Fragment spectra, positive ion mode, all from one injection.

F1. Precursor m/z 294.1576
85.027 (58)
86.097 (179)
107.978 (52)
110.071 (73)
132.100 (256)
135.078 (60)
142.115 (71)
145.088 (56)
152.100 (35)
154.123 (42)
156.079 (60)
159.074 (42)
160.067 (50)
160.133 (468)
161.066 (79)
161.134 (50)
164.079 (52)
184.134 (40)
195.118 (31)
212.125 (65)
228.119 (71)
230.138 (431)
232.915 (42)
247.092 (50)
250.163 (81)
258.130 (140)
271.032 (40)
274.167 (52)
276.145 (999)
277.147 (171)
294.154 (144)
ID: Losses from the precursor: H2O to 276.145. Low-mass fragments fit 86.097 C5H12N+. RT = 0.6 min

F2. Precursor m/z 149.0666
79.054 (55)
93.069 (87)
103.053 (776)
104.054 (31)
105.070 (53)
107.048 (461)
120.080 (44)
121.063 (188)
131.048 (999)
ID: No confident match or formula. RT = 1.0 min

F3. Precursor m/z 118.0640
91.053 (13) C7H7+ (loss of HCN)
104.046 (10)
118.064 (999) C8H8N+ precursor
ID: Composition C8H8N+; not identified further. This scan alone may not settle the call. Estimated probability 0.95. RT = 2.1 min

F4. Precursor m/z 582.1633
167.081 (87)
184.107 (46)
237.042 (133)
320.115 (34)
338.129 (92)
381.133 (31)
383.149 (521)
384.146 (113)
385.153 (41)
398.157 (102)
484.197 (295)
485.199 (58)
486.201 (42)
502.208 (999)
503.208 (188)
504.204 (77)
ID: Formula candidates: C26H34NO10P2+ 0.25. Losses from the precursor: SO3 to 502.208. RT = 2.1 min

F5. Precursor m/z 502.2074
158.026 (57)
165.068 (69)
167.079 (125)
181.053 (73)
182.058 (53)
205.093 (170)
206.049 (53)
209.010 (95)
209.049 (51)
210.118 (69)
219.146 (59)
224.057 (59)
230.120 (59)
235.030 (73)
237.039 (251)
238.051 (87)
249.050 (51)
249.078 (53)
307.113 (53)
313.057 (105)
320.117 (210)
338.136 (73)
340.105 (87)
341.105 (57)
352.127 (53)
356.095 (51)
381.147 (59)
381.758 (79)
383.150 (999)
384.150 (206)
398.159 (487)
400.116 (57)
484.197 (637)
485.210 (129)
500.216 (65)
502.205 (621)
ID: Losses from the precursor: H2O to 484.197. RT = 2.1 min

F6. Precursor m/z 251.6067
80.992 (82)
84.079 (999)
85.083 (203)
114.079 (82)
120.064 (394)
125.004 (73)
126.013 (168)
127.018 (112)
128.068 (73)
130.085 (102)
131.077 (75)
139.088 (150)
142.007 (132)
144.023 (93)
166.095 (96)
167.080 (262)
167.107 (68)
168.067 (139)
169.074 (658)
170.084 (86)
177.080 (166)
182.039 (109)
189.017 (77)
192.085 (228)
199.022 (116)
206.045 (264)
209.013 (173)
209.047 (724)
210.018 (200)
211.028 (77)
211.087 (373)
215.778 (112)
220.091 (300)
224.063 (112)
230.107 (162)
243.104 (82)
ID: Unassigned. RT = 2.1 min

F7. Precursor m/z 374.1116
99.055 (60) C4H7N2O+
102.055 (40)
111.054 (38)
113.017 (36)
116.075 (52)
118.063 (45)
121.030 (34)
122.068 (44)
132.060 (40)
138.998 (42)
140.027 (38)
153.111 (37)
154.047 (34)
164.024 (33)
166.039 (75)
167.055 (33)
175.116 (40)
180.014 (44)
194.037 (101) C8H8N3OS+ (loss of C5H12N2O5)
196.028 (47)
198.106 (37)
202.040 (48)
211.069 (79)
253.031 (38)
255.053 (999) C9H11N4O3S+ (loss of C4H9NO3)
256.057 (249)
257.050 (41)
258.063 (53)
270.018 (49) C9H8N3O5S+ (loss of C4H12N2O)
270.064 (55) C9H12N5O3S+ (loss of C4H8O3)
303.062 (37)
317.994 (44)
337.974 (34)
356.096 (103)
357.109 (44)
365.180 (48)
ID: [M+H]+ of C13H19N5O6S; best candidate, uncertain: CC(N)C(NC(=O)C(=NOC(C)(C)C(=O)O)c1csc(N)n1)C(=O)O. Likely class: Carboxylic acids and derivatives. This scan alone may not settle the call. Estimated probability 0.62. RT = 2.1 min.
Structure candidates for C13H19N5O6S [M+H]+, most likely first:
  CC(N)C(NC(=O)C(=NOC(C)(C)C(=O)O)c1csc(N)n1)C(=O)O (62%)
  something else (38%)

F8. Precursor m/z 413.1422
89.052 (59)
132.100 (139)
136.060 (698)
137.061 (112)
139.016 (59)
147.113 (71) C6H15N2O2+
155.062 (100)
157.100 (65)
159.072 (59)
162.040 (603) C6H4N5O+
163.042 (86)
170.130 (59)
181.035 (59) C6H5N4O3+
219.111 (106) C12H15N2O2+ (loss of C3H6N4O6)
222.108 (163) C7H16N3O5+ (loss of C8H5N3O3)
227.062 (77) C4H11N4O7+ (loss of C11H10N2O)
235.092 (106)
237.097 (74)
246.221 (109)
263.063 (83)
268.098 (62)
273.130 (77)
281.098 (999) C10H13N6O4+ (loss of C5H8O4)
282.102 (65)
283.164 (100)
284.181 (68)
291.152 (80)
308.053 (59)
352.188 (98)
366.094 (71)
369.196 (86)
377.198 (62)
379.154 (68)
394.090 (62)
394.838 (59)
401.078 (92)
ID: [M+H]+ of C15H20N6O8; probably N6-Threonylcarbamoyladenosine, CC(O)C(NC(=O)Nc1ncnc2c1ncn2C1OC(CO)C(O)C1O)C(=O)O or a near isomer. Likely class: Purine nucleosides. Estimated probability 0.75. RT = 2.4 min.
Structure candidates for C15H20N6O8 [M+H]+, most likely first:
  N6-Threonylcarbamoyladenosine, CC(O)C(NC(=O)Nc1ncnc2c1ncn2C1OC(CO)C(O)C1O)C(=O)O (45%)
  CC(O)C(NC(=O)Nc1ncnc2c1ncn2C1(CO)OCC(O)C1O)C(=O)O (4%)
  CC(O)C(NC(=O)Nc1ncnc2c1ncn2C1(O)COC(CO)C1O)C(=O)O (3%)
  something else (48%)

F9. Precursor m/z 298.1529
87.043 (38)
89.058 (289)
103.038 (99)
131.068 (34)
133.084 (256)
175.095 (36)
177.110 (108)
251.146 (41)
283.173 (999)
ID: Low-mass fragments fit 103.038 C4H7O3+, 89.058 C4H9O2+. RT = 2.4 min

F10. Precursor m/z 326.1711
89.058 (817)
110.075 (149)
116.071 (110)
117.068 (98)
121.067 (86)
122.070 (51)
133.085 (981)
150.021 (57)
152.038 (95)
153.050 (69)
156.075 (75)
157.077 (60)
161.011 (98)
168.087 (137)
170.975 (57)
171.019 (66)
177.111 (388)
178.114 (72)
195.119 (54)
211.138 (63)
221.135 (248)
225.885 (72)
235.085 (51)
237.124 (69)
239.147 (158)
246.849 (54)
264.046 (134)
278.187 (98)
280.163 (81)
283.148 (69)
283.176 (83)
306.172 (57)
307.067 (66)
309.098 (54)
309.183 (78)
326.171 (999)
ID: Formula candidates: C15H24N3O5+ 0.53. Top candidate: [M+H]+ of C15H23N3O5. Assuming C15H24N3O5+: main product ions: 280.163 C14H22N3O3+, 237.124 C12H17N2O3+, 177.111 C8H17O4+, 168.087 C5H14NO5+, 156.075 C6H10N3O2+, 153.050 C3H9N2O5+, 133.085 C6H13O3+, 122.070 C6H8N3+, 116.071 C5H10NO2+. RT = 2.5 min

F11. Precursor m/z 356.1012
126.010 (94)
127.018 (93)
166.029 (104)
182.025 (62)
183.031 (119)
209.011 (210) C7H5N4O2S+ (loss of C6H13NO3)
209.051 (52)
210.018 (325)
211.021 (31)
227.022 (58) C7H7N4O3S+ (loss of C6H11NO2)
269.064 (30)
270.062 (35)
313.059 (999) C11H13N4O5S+ (loss of C2H5N)
314.062 (143)
315.062 (32)
356.103 (83) C13H18N5O5S+ precursor
ID: [M+H]+ of C13H17N5O5S; best candidate, uncertain: CC1NC(=O)C1NC(=O)C(=NOC(C)(C)C(=O)O)c1csc(N)n1. Likely class: Lactams. Estimated probability 0.65. RT = 2.5 min.
Structure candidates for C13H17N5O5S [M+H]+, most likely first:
  CC1NC(=O)C1NC(=O)C(=NOC(C)(C)C(=O)O)c1csc(N)n1 (65%)
  something else (35%)

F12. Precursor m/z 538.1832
85.026 (61)
121.088 (122)
135.053 (82) C7H7N2O+
136.071 (122) C3H10N3O3+
167.077 (101)
175.081 (90)
179.005 (64)
196.051 (72)
203.058 (61)
211.086 (101)
238.129 (77) C9H20NO6+
243.086 (69)
261.064 (61)
261.108 (141)
261.269 (74)
268.031 (61)
291.044 (72)
292.103 (66)
318.161 (457)
319.162 (82)
333.058 (80)
344.140 (69)
345.082 (85)
362.151 (449) C18H21FN3O4+ (loss of C6H8O6)
363.151 (207)
398.960 (61)
418.110 (154)
451.015 (77)
455.842 (88)
460.258 (66)
475.261 (66)
494.141 (72) C23H25FNO10+ (loss of CH4N2)
502.010 (66)
507.721 (66)
535.249 (61)
538.183 (999) C24H29FN3O10+ precursor
ID: Ion formula probably C24H29FN3O10+. Estimated probability 0.58. RT = 2.6 min.
Structure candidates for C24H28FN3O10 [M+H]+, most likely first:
  CC1COc2c(N3CCN(C)CC3)c(F)cc3c(=O)c(C(=O)OC4OC(C(=O)O)C(O)C(O)C4O)cn1c23 (30%)
  something else (70%)

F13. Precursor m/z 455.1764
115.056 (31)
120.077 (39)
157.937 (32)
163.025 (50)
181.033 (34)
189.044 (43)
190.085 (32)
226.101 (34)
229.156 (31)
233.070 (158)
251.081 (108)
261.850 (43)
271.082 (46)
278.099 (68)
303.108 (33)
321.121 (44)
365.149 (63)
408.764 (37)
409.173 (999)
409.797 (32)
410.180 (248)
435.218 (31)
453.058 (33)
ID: Likely metal adduct ion. Estimated probability 0.56. RT = 2.6 min

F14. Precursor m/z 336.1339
123.052 (46)
126.091 (62) C7H12NO+
133.084 (52)
139.050 (98)
160.929 (71)
162.089 (50) C10H12NO+ (loss of C6H7FN2O3)
183.015 (71)
188.067 (58) C6H10N3O4+ (loss of C10H9F)
199.015 (60) C7H4FN2O4+ (loss of C9H15N)
200.084 (73) C13H11FN+ (loss of C3H8N2O4)
201.089 (50) C13H13O2+ (loss of C3H6FN3O2)
203.033 (66) C11H7O4+ (loss of C5H12FN3)
205.074 (60)
210.069 (46) C14H9FN+ (loss of C2H10N2O4)
216.046 (66) C12H7FNO2+ (loss of C4H12N2O2)
218.083 (62)
223.102 (52)
227.100 (175) C10H15N2O4+ (loss of C6H4FN)
235.090 (201)
239.062 (77) C14H8FN2O+ (loss of C2H11NO3)
242.130 (224)
248.878 (46)
261.065 (328) C13H10FN2O3+ (loss of C3H9NO)
261.102 (249) C14H14FN2O2+ (loss of C2H5NO2)
262.110 (64)
271.113 (48)
273.064 (60) C14H10FN2O3+ (loss of C2H9NO)
279.075 (446) C13H12FN2O4+ (loss of C3H7N)
280.078 (66)
286.073 (67)
293.015 (66)
298.120 (384) C13H17FN3O4+ (loss of C3H2)
305.087 (64)
316.133 (150)
319.116 (64)
336.134 (999) C16H19FN3O4+ precursor
ID: Likely formula C16H18FN3O4 ([M+H]+, ion C16H19FN3O4+). Estimated probability 0.75. RT = 2.7 min.
Structure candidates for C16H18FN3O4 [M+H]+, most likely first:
  CNCCNc1c(F)cc2c(=O)c(C(=O)O)cn3c2c1OCC3C (48%)
  something else (52%)

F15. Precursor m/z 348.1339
165.038 (20)
179.037 (32)
192.044 (38) C10H7FNO2+ (loss of C7H12N2O2)
195.054 (20)
205.041 (35) C10H6FN2O2+ (loss of C7H13NO2)
219.058 (60) C16H8F+ (loss of CH11N3O4)
221.073 (100)
233.072 (28)
234.091 (32)
235.089 (42)
241.093 (22)
243.095 (20)
245.075 (21)
247.088 (23)
256.112 (21)
259.080 (22)
261.102 (619)
262.104 (97)
284.136 (91)
302.130 (20)
304.144 (519) C16H19FN3O2+ (loss of CO2)
305.148 (115)
330.123 (87) C17H17FN3O3+ (loss of H2O)
348.133 (999) C17H19FN3O4+ precursor
ID: [M+H]+ of C17H18FN3O4, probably Ofloxacin impurity e, CC1COc2c(N3CCNCC3)c(F)cc3c(=O)c(C(=O)O)cn1c23. Likely class: Quinolines and derivatives. Estimated probability 0.75. RT = 2.8 min.
Structure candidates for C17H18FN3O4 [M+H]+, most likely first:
  Ofloxacin impurity e, CC1COc2c(N3CCNCC3)c(F)cc3c(=O)c(C(=O)O)cn1c23 (75%)
  something else (25%)

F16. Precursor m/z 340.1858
86.095 (211) C5H12N+
101.072 (41)
106.072 (40)
116.069 (999) C5H10NO2+
117.069 (55) C9H9+
129.071 (60)
133.061 (41) C4H9N2O3+
146.976 (35)
152.935 (55)
161.062 (38)
167.012 (46)
197.128 (435) C10H17N2O2+ (loss of C6H9NO3)
198.047 (57)
198.087 (43) C8H12N3O3+ (loss of C8H14O2)
198.134 (31)
208.091 (32)
224.108 (31)
225.128 (32)
228.072 (59)
233.058 (65)
241.091 (35)
249.109 (50)
249.904 (31)
253.129 (34)
267.141 (50)
305.089 (35)
323.103 (43)
324.144 (41)
340.190 (59)
ID: Likely formula C16H25N3O5 ([M+H]+, ion C16H26N3O5+). Estimated probability 0.76. RT = 2.9 min.
Structure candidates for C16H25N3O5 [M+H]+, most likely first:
  CCC(C)C(NC(=O)C1CCC(=O)N1)C(=O)N1CCCC1C(=O)O (14%)
  CC(C)CC(NC(=O)C1CCC(=O)N1)C(=O)N1CCCC1C(=O)O (13%)
  something else (73%)

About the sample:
Sample origin: Homo sapiens
Acquired on: maXis impact HD
Preparation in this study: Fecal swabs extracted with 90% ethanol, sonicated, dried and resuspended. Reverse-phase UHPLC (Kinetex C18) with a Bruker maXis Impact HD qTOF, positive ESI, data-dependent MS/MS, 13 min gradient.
Extract: 90% ethanol-water
Method: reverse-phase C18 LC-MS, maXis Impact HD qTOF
Material: stool (fecal swab)
Dataset: American Gut Phase 1 - Metabolomics
